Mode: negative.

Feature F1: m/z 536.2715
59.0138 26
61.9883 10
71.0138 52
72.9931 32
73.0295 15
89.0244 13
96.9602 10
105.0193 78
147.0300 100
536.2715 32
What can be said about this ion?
Tentative composition C24H42NO12-. CE 27.5.
Fragment ions: m/z 59.0138 C2H3O2-; m/z 71.0138 C3H3O2-; m/z 72.9931 C2HO3-; m/z 73.0295 C3H5O2-; m/z 89.0244 C3H5O3-; m/z 105.0193 C3H5O4-; m/z 147.0300 C5H7O5-; m/z 536.2715 C24H42NO12- precursor

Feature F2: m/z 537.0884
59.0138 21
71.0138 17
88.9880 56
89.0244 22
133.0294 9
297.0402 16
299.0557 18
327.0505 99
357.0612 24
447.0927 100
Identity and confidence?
C23H21O15-; most likely C23H22O15 as [M-H]-. No structure assigned. CE 27.5.

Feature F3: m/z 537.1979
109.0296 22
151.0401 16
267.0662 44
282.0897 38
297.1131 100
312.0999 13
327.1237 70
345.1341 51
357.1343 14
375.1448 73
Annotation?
Composition C26H33O12-; not identified further. CE 27.5.

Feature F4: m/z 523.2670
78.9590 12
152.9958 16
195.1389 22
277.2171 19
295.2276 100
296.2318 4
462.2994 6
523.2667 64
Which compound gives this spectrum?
Composition C24H44O10P-; not identified further. CE 27.5.

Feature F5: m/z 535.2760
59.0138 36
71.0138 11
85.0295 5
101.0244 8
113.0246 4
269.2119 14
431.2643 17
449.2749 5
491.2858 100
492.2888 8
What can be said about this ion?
C25H43O12-; most likely C25H44O12 as [M-H]-. No structure assigned. CE 27.5.

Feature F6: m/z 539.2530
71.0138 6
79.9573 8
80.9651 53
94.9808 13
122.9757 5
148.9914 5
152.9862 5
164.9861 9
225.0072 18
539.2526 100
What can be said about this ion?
C24H43O11S-; most likely C24H44O11S as [M-H]-. No structure assigned. Class: Glycerolipids. CE 27.5.
Fragment ions: m/z 71.0138 C3H3O2-; m/z 80.9651 HO3S-; m/z 94.9808 CH3O3S-; m/z 122.9757 C2H3O4S-; m/z 148.9914 C4H5O4S-; m/z 152.9862 C3H5O5S-; m/z 164.9861 C4H5O5S-; m/z 225.0072 C6H9O7S-; m/z 539.2526 C24H43O11S- precursor

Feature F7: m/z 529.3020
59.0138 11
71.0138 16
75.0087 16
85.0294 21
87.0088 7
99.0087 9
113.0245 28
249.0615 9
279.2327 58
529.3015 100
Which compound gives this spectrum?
Composition C27H45O10-; not identified further. Class: Fatty Acyls. CE 27.5.
Fragment ions: m/z 59.0138 C2H3O2-; m/z 71.0138 C3H3O2-; m/z 75.0087 C2H3O3-; m/z 85.0294 C4H5O2-; m/z 87.0088 C3H3O3-; m/z 99.0087 C4H3O3-; m/z 113.0245 C5H5O3-; m/z 249.0615 C9H13O8-; m/z 529.3015 C27H45O10- precursor

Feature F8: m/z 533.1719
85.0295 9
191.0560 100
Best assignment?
Tentative composition C19H33O17-. CE 27.5.
Fragment ions: m/z 85.0295 C4H5O2-; m/z 191.0560 C7H11O6-

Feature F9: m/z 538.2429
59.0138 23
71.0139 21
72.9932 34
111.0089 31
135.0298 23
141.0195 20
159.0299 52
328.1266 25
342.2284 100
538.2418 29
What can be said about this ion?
Fragments with one fitting formula: 141.0195 C6H5O4-, 111.0089 C5H3O3-, 72.9932 C2HO3-, 71.0139 C3H3O2-, 59.0138 C2H3O2-. CE 27.5.

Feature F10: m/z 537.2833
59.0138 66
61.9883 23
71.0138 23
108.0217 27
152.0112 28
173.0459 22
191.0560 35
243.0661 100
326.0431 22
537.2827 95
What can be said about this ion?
Fragments with one fitting formula: 173.0459 C7H9O5-, 71.0138 C3H3O2-, 59.0138 C2H3O2-. CE 27.5.

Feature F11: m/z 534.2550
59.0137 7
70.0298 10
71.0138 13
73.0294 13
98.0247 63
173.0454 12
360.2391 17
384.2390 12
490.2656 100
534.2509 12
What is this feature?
Precursor loses CO2 to 490.2656. Fragments with one fitting formula: 98.0247 C4H4NO2-, 73.0294 C3H5O2-, 71.0138 C3H3O2-, 70.0298 C3H4NO-, 59.0137 C2H3O2-. CE 27.5.

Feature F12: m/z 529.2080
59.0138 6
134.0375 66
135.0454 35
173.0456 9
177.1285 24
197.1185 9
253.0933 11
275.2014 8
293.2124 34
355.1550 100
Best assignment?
C28H33O10-; most likely C28H34O10 as [M-H]-. No structure assigned. CE 27.5.
Fragment ions: m/z 59.0138 C2H3O2-; m/z 134.0375 C8H6O2-•; m/z 135.0454 C8H7O2-; m/z 173.0456 C7H9O5-; m/z 177.1285 C12H17O-; m/z 197.1185 C11H17O3-; m/z 253.0933 C9H17O8-

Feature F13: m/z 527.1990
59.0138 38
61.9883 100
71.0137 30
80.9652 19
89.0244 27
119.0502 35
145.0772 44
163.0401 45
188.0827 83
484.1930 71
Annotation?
Fragments with one fitting formula: 145.0772 C9H9N2-, 119.0502 C8H7O-, 89.0244 C3H5O3-, 71.0137 C3H3O2-, 59.0138 C2H3O2-. CE 27.5.

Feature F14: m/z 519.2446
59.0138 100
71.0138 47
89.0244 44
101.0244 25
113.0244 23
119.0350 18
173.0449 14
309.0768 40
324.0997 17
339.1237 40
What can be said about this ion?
C24H39O12-; most likely C24H40O12 as [M-H]-. No structure assigned. CE 27.5.
Fragment ions: m/z 59.0138 C2H3O2-; m/z 71.0138 C3H3O2-; m/z 89.0244 C3H5O3-; m/z 101.0244 C4H5O3-; m/z 113.0244 C5H5O3-; m/z 119.0350 C4H7O4-

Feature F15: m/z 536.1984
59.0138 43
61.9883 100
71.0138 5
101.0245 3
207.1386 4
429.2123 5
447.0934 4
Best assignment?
Fragments with one fitting formula: 71.0138 C3H3O2-, 59.0138 C2H3O2-. CE 27.5.

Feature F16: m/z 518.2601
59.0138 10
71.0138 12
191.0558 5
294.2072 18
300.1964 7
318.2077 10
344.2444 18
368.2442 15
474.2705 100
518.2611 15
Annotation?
Precursor loses CO2 to 474.2705. Fragments with one fitting formula: 71.0138 C3H3O2-, 59.0138 C2H3O2-. CE 27.5.

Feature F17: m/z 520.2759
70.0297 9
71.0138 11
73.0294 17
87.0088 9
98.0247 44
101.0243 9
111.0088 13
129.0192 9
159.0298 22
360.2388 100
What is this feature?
Composition C24H42NO11-; not identified further. CE 27.5.
Fragment ions: m/z 70.0297 C3H4NO-; m/z 71.0138 C3H3O2-; m/z 73.0294 C3H5O2-; m/z 87.0088 C3H3O3-; m/z 98.0247 C4H4NO2-; m/z 101.0243 C4H5O3-; m/z 111.0088 C5H3O3-; m/z 129.0192 C5H5O4-; m/z 159.0298 C6H7O5-

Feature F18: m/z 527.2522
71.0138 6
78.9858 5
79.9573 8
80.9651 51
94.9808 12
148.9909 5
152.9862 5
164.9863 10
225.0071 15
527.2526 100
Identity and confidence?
Tentatively the lipid SQMG 14:0 (C23H44O11S, [M-H]-). CE 27.5.
Fragment ions: m/z 71.0138 C3H3O2-; m/z 78.9858 CH3O2S-; m/z 80.9651 HO3S-; m/z 94.9808 CH3O3S-; m/z 148.9909 C4H5O4S-; m/z 152.9862 C3H5O5S-; m/z 164.9863 C4H5O5S-; m/z 527.2526 C23H43O11S- precursor

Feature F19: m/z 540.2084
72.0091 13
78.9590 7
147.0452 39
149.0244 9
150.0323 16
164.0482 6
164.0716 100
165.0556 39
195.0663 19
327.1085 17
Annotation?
Fragments with one fitting formula: 149.0244 C8H5O3-, 72.0091 C2H2NO2-. CE 27.5.

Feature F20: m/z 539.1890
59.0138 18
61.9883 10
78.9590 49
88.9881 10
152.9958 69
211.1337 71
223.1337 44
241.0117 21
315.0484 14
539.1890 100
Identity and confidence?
Fragments with one fitting formula: 59.0138 C2H3O2-. CE 27.5.

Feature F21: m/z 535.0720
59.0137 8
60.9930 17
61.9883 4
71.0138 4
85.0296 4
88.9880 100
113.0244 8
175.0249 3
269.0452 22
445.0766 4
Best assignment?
Tentative composition C23H19O15-. CE 27.5.
Fragment ions: m/z 59.0137 C2H3O2-; m/z 60.9930 CHO3-; m/z 88.9880 C2HO4-; m/z 113.0244 C5H5O3-

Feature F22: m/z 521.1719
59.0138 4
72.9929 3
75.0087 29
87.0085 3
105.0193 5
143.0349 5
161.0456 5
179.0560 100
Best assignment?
Tentative composition C18H33O17-. CE 27.5.
Fragment ions: m/z 59.0138 C2H3O2-; m/z 75.0087 C2H3O3-; m/z 105.0193 C3H5O4-; m/z 143.0349 C6H7O4-; m/z 161.0456 C6H9O5-; m/z 179.0560 C6H11O6-

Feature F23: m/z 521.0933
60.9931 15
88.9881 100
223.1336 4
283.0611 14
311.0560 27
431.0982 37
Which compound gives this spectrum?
Tentative composition C23H21O14-. CE 27.5.
Fragment ions: m/z 60.9931 CHO3-; m/z 88.9881 C2HO4-; m/z 283.0611 C16H11O5-

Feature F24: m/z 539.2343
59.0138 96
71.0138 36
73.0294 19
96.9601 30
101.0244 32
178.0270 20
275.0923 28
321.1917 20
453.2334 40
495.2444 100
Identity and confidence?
Composition C23H39O14-; not identified further. CE 27.5.
Fragment ions: m/z 59.0138 C2H3O2-; m/z 71.0138 C3H3O2-; m/z 73.0294 C3H5O2-; m/z 101.0244 C4H5O3-; m/z 178.0270 C9H6O4-•

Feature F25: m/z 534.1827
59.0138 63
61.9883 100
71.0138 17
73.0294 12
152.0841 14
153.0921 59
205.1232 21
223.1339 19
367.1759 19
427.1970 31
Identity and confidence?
Fragments with one fitting formula: 73.0294 C3H5O2-, 71.0138 C3H3O2-, 59.0138 C2H3O2-. CE 27.5.

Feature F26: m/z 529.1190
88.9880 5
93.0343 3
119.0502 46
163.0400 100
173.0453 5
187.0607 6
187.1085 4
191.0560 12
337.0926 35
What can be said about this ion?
Fragments with one fitting formula: 119.0502 C8H7O-. Formula candidates: C16H26N4O14P- (score 0.12, explains 84%). CE 27.5.

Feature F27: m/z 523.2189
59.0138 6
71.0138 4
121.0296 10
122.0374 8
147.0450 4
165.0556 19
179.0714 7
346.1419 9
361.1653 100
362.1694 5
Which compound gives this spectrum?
Composition C26H35O11-; not identified further. CE 27.5.

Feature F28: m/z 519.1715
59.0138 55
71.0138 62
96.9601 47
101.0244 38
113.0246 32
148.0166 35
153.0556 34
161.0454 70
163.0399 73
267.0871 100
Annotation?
C22H31O14-; most likely C22H32O14 as [M-H]-. No structure assigned. CE 27.5.
Fragment ions: m/z 59.0138 C2H3O2-; m/z 71.0138 C3H3O2-; m/z 101.0244 C4H5O3-; m/z 113.0246 C5H5O3-; m/z 153.0556 C8H9O3-; m/z 161.0454 C6H9O5-; m/z 163.0399 C9H7O3-

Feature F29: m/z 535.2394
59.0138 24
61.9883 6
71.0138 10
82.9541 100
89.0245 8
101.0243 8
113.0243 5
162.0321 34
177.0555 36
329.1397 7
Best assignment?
Tentative composition C24H39O13-. CE 27.5.
Fragment ions: m/z 59.0138 C2H3O2-; m/z 71.0138 C3H3O2-; m/z 89.0245 C3H5O3-; m/z 101.0243 C4H5O3-; m/z 113.0243 C5H5O3-; m/z 162.0321 C9H6O3-•; m/z 177.0555 C10H9O3-

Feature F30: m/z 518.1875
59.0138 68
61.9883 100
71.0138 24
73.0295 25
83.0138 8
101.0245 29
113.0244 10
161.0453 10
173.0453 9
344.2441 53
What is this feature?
Tentative composition C22H32NO13-. CE 27.5.
Fragment ions: m/z 59.0138 C2H3O2-; m/z 71.0138 C3H3O2-; m/z 73.0295 C3H5O2-; m/z 83.0138 C4H3O2-; m/z 101.0245 C4H5O3-; m/z 113.0244 C5H5O3-; m/z 161.0453 C6H9O5-; m/z 173.0453 C7H9O5-

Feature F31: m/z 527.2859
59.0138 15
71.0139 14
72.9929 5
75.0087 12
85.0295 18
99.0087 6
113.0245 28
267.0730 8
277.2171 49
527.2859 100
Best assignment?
C27H43O10-; most likely C27H44O10 as [M-H]-. No structure assigned. CE 27.5.
Fragment ions: m/z 59.0138 C2H3O2-; m/z 71.0139 C3H3O2-; m/z 72.9929 C2HO3-; m/z 75.0087 C2H3O3-; m/z 85.0295 C4H5O2-; m/z 99.0087 C4H3O3-; m/z 113.0245 C5H5O3-; m/z 267.0730 C9H15O9-; m/z 527.2859 C27H43O10- precursor
Structure candidates for C27H44O10 [M-H]-, most likely first: CCC=CCC=CCC=CCCCCCCCC(=O)OCC(O)COC1OC(C(=O)O)C(O)C(O)C1O (in silico) (0.15); CCC=CCC=CCC=CCCCCCCCC(=O)OCC(CO)OC1OC(C(=O)O)C(O)C(O)C1O (in silico) (0.03); something else (0.82)

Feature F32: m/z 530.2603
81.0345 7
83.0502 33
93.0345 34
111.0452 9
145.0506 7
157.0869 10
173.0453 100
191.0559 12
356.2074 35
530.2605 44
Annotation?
Fragments with one fitting formula: 111.0452 C6H7O2-, 93.0345 C6H5O-, 83.0502 C5H7O-, 81.0345 C5H5O-. CE 27.5.

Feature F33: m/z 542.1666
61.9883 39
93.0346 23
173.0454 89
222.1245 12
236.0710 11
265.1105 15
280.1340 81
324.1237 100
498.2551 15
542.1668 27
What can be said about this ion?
Composition C27H28NO11-; not identified further. CE 27.5.

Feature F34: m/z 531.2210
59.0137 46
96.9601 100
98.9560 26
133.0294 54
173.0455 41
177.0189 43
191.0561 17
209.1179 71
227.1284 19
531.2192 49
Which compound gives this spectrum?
Fragments with one fitting formula: 59.0137 C2H3O2-. CE 27.5.

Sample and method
Study organism: Broussonetia papyrifera
Instrument: Q Exactive
Title: Reference metabolome of Broussonetia papyrifera, several tissues, redundant spectra removed
